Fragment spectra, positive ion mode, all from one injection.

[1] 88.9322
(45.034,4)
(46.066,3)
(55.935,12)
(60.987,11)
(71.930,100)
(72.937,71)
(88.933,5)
Likely inorganic or metal-containing ion.

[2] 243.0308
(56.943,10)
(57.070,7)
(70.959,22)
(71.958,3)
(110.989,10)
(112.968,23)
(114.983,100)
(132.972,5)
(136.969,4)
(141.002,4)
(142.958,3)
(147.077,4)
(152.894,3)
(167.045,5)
Likely inorganic or metal-containing ion.

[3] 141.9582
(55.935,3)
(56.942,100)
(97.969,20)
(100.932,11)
Likely inorganic or metal-containing ion.

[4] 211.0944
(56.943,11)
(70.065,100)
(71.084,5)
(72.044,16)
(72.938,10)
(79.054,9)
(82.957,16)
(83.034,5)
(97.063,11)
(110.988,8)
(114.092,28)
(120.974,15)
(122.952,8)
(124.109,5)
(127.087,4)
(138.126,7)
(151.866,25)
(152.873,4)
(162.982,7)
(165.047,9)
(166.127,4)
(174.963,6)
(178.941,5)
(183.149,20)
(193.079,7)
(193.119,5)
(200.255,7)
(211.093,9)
By mass alone: 72.044 C3H6NO+, 70.065 C4H8N+. Commonly read as 70.065 (proline immonium), though other structures fit.

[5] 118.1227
(44.050,48) = C2H6N+ (loss of C4H10O)
(45.034,20) = C2H5O+ (loss of C4H11N)
(55.053,3)
(58.065,70) = C3H8N+ (loss of C3H8O)
(59.073,100)
(59.931,5)
(67.936,4)
(71.928,9)
(72.081,41) = C4H10N+ (loss of C2H6O)
(72.937,22)
(74.097,9) = C4H12N+ (loss of C2H4O)
(76.933,5)
(85.088,3)
(85.939,7)
(91.054,7)
(100.112,14) = C6H14N+ (loss of H2O)
(118.123,21) = C6H16NO+ (precursor)
[M+H]+ of C6H15NO, probably N,N-Diethylethanolamine, CCN(CC)CCO.
Ranked candidates for C6H15NO [M+H]+: N,N-Diethylethanolamine, CCN(CC)CCO (0.78); something else (0.22)

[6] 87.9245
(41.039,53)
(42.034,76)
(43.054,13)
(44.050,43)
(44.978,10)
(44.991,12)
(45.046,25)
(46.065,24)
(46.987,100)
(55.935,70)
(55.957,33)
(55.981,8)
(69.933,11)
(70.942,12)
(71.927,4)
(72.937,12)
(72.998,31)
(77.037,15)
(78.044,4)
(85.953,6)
Likely inorganic or metal-containing ion.

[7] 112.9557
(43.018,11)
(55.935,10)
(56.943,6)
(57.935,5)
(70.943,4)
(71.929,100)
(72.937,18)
Likely inorganic or metal-containing ion.

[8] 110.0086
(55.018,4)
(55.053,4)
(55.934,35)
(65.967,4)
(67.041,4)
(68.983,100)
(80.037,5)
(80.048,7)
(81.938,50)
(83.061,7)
Likely inorganic or metal-containing ion.

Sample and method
Organism or sample type: Homo sapiens
Mass spectrometer: 6545 Q-TOF LC/MS
Study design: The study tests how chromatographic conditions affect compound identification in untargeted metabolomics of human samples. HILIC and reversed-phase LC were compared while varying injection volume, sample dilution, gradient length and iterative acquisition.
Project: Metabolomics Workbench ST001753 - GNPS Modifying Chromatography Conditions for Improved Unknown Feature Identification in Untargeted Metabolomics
